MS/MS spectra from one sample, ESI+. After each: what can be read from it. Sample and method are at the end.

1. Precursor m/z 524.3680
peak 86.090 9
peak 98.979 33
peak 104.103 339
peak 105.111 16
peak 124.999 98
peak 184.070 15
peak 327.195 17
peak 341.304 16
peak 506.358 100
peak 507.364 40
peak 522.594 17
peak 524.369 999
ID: Ion formula C26H55NO7P+; adduct and structure open. RT 671 s.

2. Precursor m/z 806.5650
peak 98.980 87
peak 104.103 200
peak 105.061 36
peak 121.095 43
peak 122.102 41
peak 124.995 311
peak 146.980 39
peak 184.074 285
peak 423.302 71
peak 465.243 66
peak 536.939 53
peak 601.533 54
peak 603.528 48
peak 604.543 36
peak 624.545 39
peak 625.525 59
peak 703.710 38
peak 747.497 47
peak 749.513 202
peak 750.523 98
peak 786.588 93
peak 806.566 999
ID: Tentative composition C46H81NO8P+. RT 675 s.

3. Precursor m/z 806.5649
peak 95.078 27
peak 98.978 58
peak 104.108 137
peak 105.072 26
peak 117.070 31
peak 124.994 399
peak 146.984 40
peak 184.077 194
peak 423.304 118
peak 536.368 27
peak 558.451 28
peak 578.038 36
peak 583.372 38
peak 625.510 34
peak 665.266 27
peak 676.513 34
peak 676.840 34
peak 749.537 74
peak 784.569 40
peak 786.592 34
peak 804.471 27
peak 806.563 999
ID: Tentative composition C46H81NO8P+. RT 677 s.

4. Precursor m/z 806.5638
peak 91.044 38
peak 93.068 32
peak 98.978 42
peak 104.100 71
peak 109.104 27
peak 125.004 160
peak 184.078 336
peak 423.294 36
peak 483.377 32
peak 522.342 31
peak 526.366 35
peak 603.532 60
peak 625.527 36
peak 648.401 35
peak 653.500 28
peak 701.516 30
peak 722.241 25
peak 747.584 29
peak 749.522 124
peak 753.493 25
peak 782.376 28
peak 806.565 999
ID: Ion formula C46H81NO8P+; adduct and structure open. RT 681 s.

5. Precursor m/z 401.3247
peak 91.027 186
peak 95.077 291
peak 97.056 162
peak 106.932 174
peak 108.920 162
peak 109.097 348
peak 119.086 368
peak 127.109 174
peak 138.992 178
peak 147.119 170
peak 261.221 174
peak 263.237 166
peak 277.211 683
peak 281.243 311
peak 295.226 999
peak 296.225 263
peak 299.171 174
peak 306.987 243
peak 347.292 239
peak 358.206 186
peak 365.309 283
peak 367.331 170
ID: Precursor loses 3 H2O to 347.292. Fragments with one fitting formula: 119.086 C9H11+. RT 684 s.

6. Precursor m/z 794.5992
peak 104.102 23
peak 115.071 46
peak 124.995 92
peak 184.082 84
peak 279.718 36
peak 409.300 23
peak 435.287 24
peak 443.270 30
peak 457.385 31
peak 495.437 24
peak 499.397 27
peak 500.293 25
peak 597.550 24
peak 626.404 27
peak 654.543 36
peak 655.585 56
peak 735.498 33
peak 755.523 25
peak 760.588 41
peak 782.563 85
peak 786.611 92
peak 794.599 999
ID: Tentative composition C46H85NO7P+. RT 693 s.

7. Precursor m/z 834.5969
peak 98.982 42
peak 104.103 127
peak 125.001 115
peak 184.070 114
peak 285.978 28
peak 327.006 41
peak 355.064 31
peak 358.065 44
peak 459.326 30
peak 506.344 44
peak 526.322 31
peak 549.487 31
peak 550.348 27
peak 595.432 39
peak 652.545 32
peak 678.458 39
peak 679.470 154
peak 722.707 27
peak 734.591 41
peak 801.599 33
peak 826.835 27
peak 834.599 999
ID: C48H85NO8P+; most likely C48H86NO9P as [M+H-H2O]+. No structure assigned. RT 704 s.

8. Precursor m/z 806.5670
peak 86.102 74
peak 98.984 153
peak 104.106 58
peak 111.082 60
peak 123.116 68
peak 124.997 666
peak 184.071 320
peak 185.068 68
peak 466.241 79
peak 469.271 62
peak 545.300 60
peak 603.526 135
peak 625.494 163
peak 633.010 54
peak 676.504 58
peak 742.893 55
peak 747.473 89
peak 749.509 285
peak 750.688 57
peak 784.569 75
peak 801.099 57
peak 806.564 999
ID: Tentative composition C46H81NO8P+. RT 710 s.

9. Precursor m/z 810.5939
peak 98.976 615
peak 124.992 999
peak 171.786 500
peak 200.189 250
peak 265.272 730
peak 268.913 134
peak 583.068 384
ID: Tentative composition C46H85NO8P+. Some main peaks are unassigned, so the spectrum may be mixed. RT 722 s.

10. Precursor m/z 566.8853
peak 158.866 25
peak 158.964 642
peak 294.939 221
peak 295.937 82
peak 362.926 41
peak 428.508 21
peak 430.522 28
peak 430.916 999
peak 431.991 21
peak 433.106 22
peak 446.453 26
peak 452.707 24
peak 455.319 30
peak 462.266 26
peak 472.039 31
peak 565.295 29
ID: Likely inorganic or metal-containing ion. RT 770 s.

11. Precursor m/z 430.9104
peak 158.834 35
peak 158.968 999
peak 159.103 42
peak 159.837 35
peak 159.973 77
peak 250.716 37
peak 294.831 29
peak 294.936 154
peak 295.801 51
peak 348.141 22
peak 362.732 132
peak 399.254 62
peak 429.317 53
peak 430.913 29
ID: Likely inorganic or metal-containing ion. A better scan would help confirm this. RT 776 s.

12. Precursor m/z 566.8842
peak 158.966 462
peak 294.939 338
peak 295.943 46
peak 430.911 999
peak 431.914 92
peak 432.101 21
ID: Likely inorganic or metal-containing ion. RT 776 s.

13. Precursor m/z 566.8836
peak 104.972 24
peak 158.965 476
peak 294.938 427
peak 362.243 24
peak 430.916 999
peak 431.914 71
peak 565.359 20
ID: Likely inorganic or metal-containing ion. RT 779 s.

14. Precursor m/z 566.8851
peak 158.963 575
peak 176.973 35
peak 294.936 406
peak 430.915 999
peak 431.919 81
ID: Likely inorganic or metal-containing ion. RT 782 s.

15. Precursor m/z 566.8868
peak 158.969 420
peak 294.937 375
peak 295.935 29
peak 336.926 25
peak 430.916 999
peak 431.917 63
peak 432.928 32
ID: Likely inorganic or metal-containing ion. RT 788 s.

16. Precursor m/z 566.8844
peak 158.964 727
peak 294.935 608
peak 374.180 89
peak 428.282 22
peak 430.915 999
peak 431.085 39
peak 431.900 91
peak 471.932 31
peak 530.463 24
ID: Likely inorganic or metal-containing ion. RT 791 s.

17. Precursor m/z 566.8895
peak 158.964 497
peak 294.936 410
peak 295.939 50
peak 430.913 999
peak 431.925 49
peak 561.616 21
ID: Likely inorganic or metal-containing ion. RT 794 s.

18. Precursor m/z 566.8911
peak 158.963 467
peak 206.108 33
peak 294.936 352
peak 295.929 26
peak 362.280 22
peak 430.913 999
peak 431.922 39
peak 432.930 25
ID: Likely inorganic or metal-containing ion. RT 800 s.

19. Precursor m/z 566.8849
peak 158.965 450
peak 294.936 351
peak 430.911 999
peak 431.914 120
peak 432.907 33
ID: Likely inorganic or metal-containing ion. RT 802 s.

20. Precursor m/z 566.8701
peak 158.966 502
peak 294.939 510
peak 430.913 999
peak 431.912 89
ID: Likely inorganic or metal-containing ion. RT 815 s.

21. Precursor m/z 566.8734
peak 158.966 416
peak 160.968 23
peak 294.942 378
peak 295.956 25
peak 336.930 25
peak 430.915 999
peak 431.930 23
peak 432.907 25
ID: Likely inorganic or metal-containing ion. RT 822 s.

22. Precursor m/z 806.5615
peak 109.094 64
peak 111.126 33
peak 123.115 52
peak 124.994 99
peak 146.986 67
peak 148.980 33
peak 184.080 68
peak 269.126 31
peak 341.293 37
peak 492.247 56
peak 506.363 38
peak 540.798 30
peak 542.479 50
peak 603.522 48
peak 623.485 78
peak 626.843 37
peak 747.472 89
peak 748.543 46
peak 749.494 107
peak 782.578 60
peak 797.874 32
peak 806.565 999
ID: Tentative composition C46H81NO8P+. A better scan would help confirm this. RT 906 s.

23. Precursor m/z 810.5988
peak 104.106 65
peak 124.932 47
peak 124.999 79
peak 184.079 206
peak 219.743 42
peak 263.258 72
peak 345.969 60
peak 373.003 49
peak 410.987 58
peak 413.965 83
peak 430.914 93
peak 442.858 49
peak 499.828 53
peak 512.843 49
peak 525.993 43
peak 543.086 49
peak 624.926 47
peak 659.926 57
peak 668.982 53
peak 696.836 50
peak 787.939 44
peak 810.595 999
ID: Tentative composition C46H85NO8P+. A better scan would help confirm this. RT 911 s.

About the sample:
Source: Homo sapiens
Instrument: micrOTOF-Q II
Study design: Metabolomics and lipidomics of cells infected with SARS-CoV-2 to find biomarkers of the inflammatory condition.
This injection: method: HPLC-MS, micrOTOF-Q II
Study: Study on the metabolomics and lipidomics approach of cells infected by SARS-CoV-2 virus (Brazil)
Tags: mass spectrometry, metabolomics, lipidomics, SARS-CoV-2
Repository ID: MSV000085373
